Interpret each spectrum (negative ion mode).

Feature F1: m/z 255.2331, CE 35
59.0135	100	C2H3O2-
156.9905	6
255.2325	57	C16H31O2- (precursor)
ID: Ion formula C16H31O2-; adduct and structure open. A better scan would help confirm this. (p = 0.98). RT = 15.9 min.
Candidates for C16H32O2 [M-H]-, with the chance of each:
Tetradecyl acetate, CCCCCCCCCCCCCCOC(C)=O (22%)
tetradecan-2-yl acetate, CCCCCCCCCCCCC(C)OC(C)=O (4%)
tetradecan-7-yl acetate, CCCCCCCC(CCCCCC)OC(C)=O (3%)
none of these (71%)

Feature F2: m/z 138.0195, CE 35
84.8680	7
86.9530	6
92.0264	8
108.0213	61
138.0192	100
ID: C6H4NO3-; most likely C6H5NO3 as [M-H]-. No structure assigned. RT = 15.9 min

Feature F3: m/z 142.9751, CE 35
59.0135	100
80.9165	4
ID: Ion formula probably C2H4ClO5-. Another ion of the same compound would help confirm this. (p = 0.80) The spectrum may be mixed. RT = 15.9 min

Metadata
Sample origin: Vibrio cholerae
MS platform: Thermo Fusion Orbitrap
Sample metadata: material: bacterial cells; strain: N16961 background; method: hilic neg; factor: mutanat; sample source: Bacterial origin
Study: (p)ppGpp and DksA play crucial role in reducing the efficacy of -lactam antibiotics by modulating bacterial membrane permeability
